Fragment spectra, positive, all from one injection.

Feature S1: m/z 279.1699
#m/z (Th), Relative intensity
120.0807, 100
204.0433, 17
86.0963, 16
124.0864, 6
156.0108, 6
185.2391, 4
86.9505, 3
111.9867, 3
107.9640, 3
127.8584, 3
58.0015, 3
Tentatively H-Leu-Phe-OH, CC(C)CC(N)C(=O)NC(Cc1ccccc1)C(=O)O or a related isomer (C15H22N2O3, [M+H]+). RT 2.7 min.
Structure candidates for C15H22N2O3 [M+H]+, most likely first: H-Leu-Phe-OH, CC(C)CC(N)C(=O)NC(Cc1ccccc1)C(=O)O (10%); H-Phe-Leu-OH, CC(C)CC(NC(=O)C(N)Cc1ccccc1)C(=O)O (6%); H-Ile-Phe, CCC(C)C(N)C(=O)NC(Cc1ccccc1)C(=O)O (5%); other (79%)

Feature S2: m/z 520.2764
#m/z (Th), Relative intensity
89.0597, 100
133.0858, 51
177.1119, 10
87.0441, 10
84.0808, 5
Tentative formulas, best first: C24H42NO11+ (89% of fragment height). By mass alone: 133.0858 C6H13O3+, 89.0597 C4H9O2+, 87.0441 C4H7O2+. RT 2.8 min.

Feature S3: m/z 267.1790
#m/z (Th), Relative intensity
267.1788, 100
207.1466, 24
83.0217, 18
Tentative composition C11H24N4NaO2+. RT 4.2 min.

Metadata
Organism: Mus musculus
Acquired on: Q Exactive
Study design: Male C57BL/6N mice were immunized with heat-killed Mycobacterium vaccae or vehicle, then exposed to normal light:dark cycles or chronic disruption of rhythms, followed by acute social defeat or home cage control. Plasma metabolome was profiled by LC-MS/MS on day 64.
Sample: treatment: vehicle (borate-buffered saline); latitude and longitude as deposited: 40.10 N, 107.25 W; social defeat: no (home cage control); strain: C57BL/6N; method: C18 reverse phase, positive mode, Q Exactive; time: day 64; material: blood plasma; setting: chronic disruption of rhythms
Project: ONR Primary - plasma
